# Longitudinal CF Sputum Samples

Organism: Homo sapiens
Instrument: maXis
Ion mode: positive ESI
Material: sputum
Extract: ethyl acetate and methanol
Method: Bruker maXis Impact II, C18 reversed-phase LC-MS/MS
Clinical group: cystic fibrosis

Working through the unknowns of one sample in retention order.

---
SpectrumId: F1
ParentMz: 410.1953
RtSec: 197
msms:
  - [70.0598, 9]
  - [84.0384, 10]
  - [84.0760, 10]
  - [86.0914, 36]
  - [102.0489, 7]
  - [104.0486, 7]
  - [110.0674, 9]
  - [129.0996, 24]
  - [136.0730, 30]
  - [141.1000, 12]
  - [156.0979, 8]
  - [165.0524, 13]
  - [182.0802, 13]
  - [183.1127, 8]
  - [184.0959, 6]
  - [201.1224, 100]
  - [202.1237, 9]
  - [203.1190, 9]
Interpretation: Likely formula C19H27N3O7 ([M+H]+, ion C19H28N3O7+). This scan alone may not settle the call. Estimated probability 0.85.
Peak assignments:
- 184.0959: C9H14NO3+
- 183.1127: C9H15N2O2+
- 182.0802: C9H12NO3+
- 165.0524: C7H7N3O2+•
- 104.0486: C7H6N+

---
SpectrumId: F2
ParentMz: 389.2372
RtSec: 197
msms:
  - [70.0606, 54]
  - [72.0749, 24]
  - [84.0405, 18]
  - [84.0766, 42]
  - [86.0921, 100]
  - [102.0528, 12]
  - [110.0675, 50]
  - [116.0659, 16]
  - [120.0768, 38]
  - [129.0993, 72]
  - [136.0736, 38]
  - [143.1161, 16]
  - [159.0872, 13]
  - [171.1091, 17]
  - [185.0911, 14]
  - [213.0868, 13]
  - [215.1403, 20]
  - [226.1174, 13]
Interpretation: Unassigned.

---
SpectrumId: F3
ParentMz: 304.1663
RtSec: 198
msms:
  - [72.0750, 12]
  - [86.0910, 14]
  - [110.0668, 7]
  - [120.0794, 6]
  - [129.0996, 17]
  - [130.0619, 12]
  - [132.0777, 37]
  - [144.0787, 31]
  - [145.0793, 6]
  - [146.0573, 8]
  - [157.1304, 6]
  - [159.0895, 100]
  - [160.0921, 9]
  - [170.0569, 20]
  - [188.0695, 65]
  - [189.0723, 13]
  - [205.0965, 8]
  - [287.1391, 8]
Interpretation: [M+H]+ of C16H21N3O3; a weak lead is Val-trp, CC(C)C(N)C(=O)NC(Cc1c[nH]c2ccccc12)C(=O)O or something close to it. Class: Carboxylic acids and derivatives. Estimated probability 0.58.
Candidates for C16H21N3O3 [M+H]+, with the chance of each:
- Val-trp, CC(C)C(N)C(=O)NC(Cc1c[nH]c2ccccc12)C(=O)O (58%)
- 2-(2-aminopentanoylamino)-3-(1H-indol-3-yl)propanoic acid, CCCC(N)C(=O)NC(Cc1c[nH]c2ccccc12)C(=O)O (7%)
- tryptophylvaline, CC(C)C(NC(=O)C(N)Cc1c[nH]c2ccccc12)C(=O)O (4%)
- something else (31%)
Peak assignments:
- 287.1391: C16H19N2O3+
- 205.0965: C11H13N2O2+
- 188.0695: C11H10NO2+

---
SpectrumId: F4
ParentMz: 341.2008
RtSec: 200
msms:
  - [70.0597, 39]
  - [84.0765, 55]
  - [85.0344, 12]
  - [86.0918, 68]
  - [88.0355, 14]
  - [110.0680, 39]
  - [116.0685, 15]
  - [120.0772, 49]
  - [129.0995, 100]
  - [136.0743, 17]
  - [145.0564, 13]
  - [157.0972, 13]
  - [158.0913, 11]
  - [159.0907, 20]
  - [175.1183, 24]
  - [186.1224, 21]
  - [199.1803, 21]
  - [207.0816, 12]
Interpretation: Low-mass fragments fit 159.0907 C10H11N2+, 158.0913 C6H12N3O2+.

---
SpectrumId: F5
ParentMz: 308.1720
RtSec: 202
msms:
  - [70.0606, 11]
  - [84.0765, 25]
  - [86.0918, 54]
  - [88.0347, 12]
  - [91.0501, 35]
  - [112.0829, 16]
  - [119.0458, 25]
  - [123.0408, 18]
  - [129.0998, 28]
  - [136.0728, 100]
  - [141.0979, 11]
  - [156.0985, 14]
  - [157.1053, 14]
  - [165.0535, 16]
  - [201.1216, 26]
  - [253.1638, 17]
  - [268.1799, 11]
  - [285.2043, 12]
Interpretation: Best ion formula, uncertain: C14H22N5O3+. This spectrum alone may not be enough to confirm it.

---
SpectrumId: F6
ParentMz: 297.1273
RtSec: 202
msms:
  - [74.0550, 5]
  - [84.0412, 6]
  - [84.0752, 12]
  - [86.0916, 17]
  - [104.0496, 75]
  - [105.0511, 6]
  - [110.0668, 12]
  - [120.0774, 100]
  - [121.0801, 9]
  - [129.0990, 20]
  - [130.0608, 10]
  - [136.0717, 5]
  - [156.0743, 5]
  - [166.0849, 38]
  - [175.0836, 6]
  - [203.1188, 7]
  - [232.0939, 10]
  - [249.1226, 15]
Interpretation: Best ion formula, uncertain: C14H21N2O3S+. This spectrum alone may not be enough to confirm it. Estimated probability 0.61.
Candidates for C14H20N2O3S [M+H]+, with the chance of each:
- H-Met-Phe-OH, CSCCC(N)C(=O)NC(Cc1ccccc1)C(=O)O (26%)
- something else (74%)
Peak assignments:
- 249.1226: C13H17N2O3+
- 166.0849: C9H12NO2+
- 104.0496: C7H6N+

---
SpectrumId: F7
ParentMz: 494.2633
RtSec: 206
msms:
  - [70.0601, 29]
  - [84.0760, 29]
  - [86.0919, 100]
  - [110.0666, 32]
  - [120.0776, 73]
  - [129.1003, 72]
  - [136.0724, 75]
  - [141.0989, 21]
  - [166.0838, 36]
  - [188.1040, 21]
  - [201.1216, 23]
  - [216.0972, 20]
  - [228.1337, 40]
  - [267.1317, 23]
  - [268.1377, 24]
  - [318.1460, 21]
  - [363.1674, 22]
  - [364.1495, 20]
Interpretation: Not annotated.

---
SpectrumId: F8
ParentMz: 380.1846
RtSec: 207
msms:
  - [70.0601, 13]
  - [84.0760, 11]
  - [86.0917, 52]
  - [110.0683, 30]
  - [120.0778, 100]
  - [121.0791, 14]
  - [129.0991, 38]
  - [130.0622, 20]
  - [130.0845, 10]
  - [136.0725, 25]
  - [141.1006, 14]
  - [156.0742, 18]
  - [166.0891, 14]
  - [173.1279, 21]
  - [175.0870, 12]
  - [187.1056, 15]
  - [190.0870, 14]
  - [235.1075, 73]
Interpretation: [M+H]+ of C18H25N3O6; a weak lead is Asp-Phe-Val, CC(C)C(NC(=O)C(Cc1ccccc1)NC(=O)C(N)CC(=O)O)C(=O)O or something close to it. Class: Polypeptides. Estimated probability 0.58.
Candidates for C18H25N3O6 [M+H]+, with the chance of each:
- Asp-Phe-Val, CC(C)C(NC(=O)C(Cc1ccccc1)NC(=O)C(N)CC(=O)O)C(=O)O (58%)
- something else (42%)
Peak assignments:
- 235.1075: C12H15N2O3+
- 190.0870: C11H12NO2+
- 175.0870: C10H11N2O+
- 173.1279: C8H17N2O2+

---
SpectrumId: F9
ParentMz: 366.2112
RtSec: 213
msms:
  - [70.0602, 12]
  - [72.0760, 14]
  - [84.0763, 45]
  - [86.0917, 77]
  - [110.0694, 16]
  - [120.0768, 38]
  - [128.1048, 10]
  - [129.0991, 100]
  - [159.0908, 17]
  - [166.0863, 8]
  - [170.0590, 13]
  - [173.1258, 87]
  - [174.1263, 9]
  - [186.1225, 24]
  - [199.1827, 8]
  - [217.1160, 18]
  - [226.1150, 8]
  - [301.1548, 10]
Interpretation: Low-mass fragments fit 159.0908 C10H11N2+.

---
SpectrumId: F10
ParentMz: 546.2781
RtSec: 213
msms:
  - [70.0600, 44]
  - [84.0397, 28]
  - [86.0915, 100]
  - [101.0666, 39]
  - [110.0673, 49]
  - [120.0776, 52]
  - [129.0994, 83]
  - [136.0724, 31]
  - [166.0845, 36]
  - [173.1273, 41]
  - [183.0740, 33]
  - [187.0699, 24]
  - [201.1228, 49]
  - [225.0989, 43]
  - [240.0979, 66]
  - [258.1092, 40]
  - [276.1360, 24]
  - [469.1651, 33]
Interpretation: Likely formula C23H39N5O10 ([M+H]+, ion C23H40N5O10+). This scan alone may not settle the call. Estimated probability 0.72.
Peak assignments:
- 240.0979: C10H14N3O4+
- 173.1273: C8H17N2O2+
- 166.0845: C7H10N4O+•

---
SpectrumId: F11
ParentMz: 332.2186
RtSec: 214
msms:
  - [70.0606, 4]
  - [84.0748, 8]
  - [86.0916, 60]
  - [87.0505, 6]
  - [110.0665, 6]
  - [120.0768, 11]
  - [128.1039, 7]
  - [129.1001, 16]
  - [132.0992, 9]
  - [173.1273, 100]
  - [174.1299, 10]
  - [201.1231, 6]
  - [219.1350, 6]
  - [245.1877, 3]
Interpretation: Best ion formula, uncertain: C15H30N3O5+. This spectrum alone may not be enough to confirm it. Estimated probability 0.56.
Peak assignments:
- 173.1273: C8H17N2O2+

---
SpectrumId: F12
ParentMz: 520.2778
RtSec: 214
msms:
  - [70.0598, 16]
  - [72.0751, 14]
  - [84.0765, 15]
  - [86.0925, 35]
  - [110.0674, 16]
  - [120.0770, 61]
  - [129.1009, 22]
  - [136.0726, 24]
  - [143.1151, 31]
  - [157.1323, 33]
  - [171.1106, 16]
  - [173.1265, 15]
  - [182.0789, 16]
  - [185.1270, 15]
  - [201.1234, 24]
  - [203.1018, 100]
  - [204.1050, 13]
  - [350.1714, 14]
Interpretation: Best ion formula, uncertain: C25H38N5O7+. Estimated probability 0.71.
Peak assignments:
- 350.1714: C17H24N3O5+
- 203.1018: C8H15N2O4+
- 157.1323: C8H17N2O+

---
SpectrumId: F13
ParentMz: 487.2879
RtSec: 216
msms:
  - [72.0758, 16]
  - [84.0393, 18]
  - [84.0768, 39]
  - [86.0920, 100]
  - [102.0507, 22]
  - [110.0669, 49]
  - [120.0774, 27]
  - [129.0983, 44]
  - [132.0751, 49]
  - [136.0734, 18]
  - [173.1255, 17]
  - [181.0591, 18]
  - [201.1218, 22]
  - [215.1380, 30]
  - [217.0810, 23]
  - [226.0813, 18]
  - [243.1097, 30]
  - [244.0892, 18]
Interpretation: Best ion formula, uncertain: C21H39N6O7+. Estimated probability 0.69.
Peak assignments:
- 226.0813: C9H12N3O4+
- 217.0810: C8H13N2O5+
- 215.1380: C10H19N2O3+
- 181.0591: C6H7N5O2+•

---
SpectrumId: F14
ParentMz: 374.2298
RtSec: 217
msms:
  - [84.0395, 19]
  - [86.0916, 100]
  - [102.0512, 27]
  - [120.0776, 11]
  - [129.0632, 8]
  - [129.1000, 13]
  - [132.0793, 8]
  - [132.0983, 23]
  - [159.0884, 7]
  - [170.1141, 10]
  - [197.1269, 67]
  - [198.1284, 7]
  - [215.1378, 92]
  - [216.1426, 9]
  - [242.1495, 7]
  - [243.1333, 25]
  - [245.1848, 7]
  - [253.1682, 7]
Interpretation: Likely formula C17H31N3O6 ([M+H]+, ion C17H32N3O6+). This scan alone may not settle the call. Estimated probability 0.85.
Peak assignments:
- 245.1848: C12H25N2O3+
- 243.1333: C11H19N2O4+
- 242.1495: C11H20N3O3+
- 215.1378: C10H19N2O3+
- 197.1269: C10H17N2O2+

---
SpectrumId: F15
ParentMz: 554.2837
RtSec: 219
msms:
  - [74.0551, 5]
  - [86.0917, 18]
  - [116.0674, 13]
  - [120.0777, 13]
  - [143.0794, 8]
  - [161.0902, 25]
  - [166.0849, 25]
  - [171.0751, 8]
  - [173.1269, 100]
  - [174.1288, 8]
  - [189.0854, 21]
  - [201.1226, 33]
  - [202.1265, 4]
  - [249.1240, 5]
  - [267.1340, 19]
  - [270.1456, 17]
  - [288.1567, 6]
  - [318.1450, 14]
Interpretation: Likely formula C25H39N5O9 ([M+H]+, ion C25H40N5O9+). Estimated probability 0.88.
Candidates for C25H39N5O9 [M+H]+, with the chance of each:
- CC(C)CC(NC(=O)C(N)CO)C(=O)NC(CO)C(=O)NC(C(=O)NC(Cc1ccccc1)C(=O)O)C(C)O (in silico) (7%)
- CCC(C)C(NC(=O)C(N)CO)C(=O)NC(CO)C(=O)NC(C(=O)NC(Cc1ccccc1)C(=O)O)C(C)O (in silico) (4%)
- something else (89%)
Peak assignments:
- 318.1450: C16H20N3O4+
- 267.1340: C13H19N2O4+
- 249.1240: C13H17N2O3+
- 171.0751: C7H11N2O3+

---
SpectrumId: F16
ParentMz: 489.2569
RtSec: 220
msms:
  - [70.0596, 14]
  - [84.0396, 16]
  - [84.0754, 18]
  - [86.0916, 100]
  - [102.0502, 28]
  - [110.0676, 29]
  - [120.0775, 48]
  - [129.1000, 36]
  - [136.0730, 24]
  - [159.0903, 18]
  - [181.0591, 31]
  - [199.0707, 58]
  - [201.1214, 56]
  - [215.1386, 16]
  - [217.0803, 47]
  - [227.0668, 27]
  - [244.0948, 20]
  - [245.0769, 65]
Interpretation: Composition C21H37N4O9+; not identified further. This scan alone may not settle the call.

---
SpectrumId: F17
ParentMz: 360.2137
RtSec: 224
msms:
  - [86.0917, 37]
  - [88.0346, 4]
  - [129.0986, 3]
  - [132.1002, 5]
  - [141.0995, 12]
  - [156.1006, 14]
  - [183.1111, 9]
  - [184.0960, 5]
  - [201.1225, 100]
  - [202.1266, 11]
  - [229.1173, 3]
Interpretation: Likely formula C16H29N3O6 ([M+H]+, ion C16H30N3O6+). This scan alone may not settle the call. Estimated probability 0.89.
Peak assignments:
- 184.0960: C9H14NO3+
- 156.1006: C8H14NO2+

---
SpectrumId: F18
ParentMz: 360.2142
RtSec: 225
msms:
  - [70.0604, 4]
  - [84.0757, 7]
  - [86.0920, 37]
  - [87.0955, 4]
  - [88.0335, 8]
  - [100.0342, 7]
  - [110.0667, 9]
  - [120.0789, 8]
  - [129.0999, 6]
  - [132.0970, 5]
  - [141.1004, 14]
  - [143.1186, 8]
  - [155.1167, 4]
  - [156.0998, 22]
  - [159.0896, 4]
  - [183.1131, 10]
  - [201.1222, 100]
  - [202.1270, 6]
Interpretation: Likely formula C16H29N3O6 ([M+H]+, ion C16H30N3O6+). This scan alone may not settle the call. Estimated probability 0.89.
Peak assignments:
- 183.1131: C9H15N2O2+
- 155.1167: C8H15N2O+

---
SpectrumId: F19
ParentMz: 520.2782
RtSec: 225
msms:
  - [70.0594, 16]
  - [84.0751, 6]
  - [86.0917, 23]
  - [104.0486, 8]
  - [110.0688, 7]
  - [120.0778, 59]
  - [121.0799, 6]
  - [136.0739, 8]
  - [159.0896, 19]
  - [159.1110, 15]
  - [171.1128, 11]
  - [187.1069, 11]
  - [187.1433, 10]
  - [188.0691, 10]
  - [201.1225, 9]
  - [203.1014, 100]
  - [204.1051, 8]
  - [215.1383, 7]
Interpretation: Best ion formula, uncertain: C25H38N5O7+. Estimated probability 0.76.
Candidates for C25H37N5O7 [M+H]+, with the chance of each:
- CCOC(=O)C(NC(=O)CNC(=O)C(Cc1ccccc1)NC(=O)C(CC(C)C)NC(=O)CN)C(C)=O (21%)
- CCC(C)C(NC(=O)C(CC(C)C)NC(=O)O)C(=O)C(=O)NCC(=O)NC(Cc1ccccc1)C(N)=O (8%)
- something else (71%)
Peak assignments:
- 215.1383: C10H19N2O3+
- 203.1014: C8H15N2O4+
- 187.1433: C9H19N2O2+
- 187.1069: C8H15N2O3+
- 171.1128: C8H15N2O2+
- 104.0486: C7H6N+

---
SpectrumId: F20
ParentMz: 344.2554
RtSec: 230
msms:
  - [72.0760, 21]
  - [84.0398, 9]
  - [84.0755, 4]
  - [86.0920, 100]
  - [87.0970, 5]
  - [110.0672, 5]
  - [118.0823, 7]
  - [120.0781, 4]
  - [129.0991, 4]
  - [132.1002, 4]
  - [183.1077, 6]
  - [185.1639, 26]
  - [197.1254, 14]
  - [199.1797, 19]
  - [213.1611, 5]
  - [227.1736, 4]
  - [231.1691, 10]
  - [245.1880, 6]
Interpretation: Best ion formula, uncertain: C17H34N3O4+. This scan alone may not settle the call. Some main peaks are unassigned, so the spectrum may be mixed.

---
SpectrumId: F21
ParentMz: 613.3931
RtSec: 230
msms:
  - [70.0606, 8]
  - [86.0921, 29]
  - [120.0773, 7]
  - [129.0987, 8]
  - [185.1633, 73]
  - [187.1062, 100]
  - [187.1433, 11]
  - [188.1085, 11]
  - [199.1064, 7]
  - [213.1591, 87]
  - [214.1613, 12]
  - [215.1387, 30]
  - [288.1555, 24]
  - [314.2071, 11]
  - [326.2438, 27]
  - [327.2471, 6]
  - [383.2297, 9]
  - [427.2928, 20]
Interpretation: Likely formula C29H52N6O8 ([M+H]+, ion C29H53N6O8+). Estimated probability 0.88.
Peak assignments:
- 326.2438: C17H32N3O3+
- 314.2071: C15H28N3O4+
- 288.1555: C12H22N3O5+
- 215.1387: C10H19N2O3+
- 213.1591: C11H21N2O2+
- 199.1064: C9H15N2O3+
- 187.1433: C9H19N2O2+

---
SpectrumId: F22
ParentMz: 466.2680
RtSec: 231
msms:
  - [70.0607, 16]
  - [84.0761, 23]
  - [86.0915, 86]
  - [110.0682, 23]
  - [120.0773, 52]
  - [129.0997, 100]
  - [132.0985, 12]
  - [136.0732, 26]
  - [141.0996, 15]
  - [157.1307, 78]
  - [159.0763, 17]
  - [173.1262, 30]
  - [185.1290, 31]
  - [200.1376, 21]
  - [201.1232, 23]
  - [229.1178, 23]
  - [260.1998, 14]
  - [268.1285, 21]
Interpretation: No confident match or formula.

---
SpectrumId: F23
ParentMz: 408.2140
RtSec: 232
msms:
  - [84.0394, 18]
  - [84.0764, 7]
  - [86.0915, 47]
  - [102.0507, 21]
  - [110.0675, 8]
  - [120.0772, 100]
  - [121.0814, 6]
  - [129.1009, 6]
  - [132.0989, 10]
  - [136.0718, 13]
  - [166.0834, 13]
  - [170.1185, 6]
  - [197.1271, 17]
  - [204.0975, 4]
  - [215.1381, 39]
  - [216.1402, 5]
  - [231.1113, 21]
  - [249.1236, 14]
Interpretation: [M+H]+ of C20H29N3O6; a weak lead is Glu-Ile-Phe, CCC(C)C(NC(=O)C(N)CCC(=O)O)C(=O)NC(Cc1ccccc1)C(=O)O or something close to it. Class: Polypeptides. Estimated probability 0.52.
Candidates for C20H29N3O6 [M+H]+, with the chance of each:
- Glu-Phe-Ile, CCC(C)C(NC(=O)C(Cc1ccccc1)NC(=O)C(N)CCC(=O)O)C(=O)O (10%)
- Glu-Ile-Phe, CCC(C)C(NC(=O)C(N)CCC(=O)O)C(=O)NC(Cc1ccccc1)C(=O)O (7%)
- something else (83%)
Peak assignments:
- 249.1236: C13H17N2O3+
- 231.1113: C13H15N2O2+
- 215.1381: C10H19N2O3+
- 204.0975: C7H14N3O4+
- 197.1271: C10H17N2O2+

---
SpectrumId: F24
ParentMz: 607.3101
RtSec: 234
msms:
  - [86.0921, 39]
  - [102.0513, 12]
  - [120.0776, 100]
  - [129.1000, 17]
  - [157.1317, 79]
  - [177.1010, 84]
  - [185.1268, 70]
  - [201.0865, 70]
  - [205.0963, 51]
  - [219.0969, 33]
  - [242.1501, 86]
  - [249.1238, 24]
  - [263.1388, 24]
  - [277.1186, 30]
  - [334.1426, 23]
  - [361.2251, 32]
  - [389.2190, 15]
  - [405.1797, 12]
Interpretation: Likely formula C28H42N6O9 ([M+H]+, ion C28H43N6O9+). Estimated probability 0.81.
Candidates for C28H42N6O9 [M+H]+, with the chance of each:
- CC(C)CC(NC(=O)C(C)N)C(=O)NCC(=O)NC(Cc1ccccc1)C(=O)NC(CCC(=O)O)C(=O)NC(C)C(=O)O (in silico) (11%)
- something else (89%)
Peak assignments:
- 405.1797: C21H27NO7+•
- 263.1388: C14H19N2O3+
- 249.1238: C13H17N2O3+
- 242.1501: C11H20N3O3+
- 219.0969: C8H15N2O5+
- 205.0963: C11H13N2O2+
- 201.0865: C8H13N2O4+
- 177.1010: C10H13N2O+

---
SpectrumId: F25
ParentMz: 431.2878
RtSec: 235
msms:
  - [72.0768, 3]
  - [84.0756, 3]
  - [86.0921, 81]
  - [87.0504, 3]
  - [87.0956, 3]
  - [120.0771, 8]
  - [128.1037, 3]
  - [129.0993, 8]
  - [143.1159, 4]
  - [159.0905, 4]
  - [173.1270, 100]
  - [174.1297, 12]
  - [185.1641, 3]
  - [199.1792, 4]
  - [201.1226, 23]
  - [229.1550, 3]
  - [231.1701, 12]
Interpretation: Composition C20H39N4O6+; not identified further. This scan alone may not settle the call.
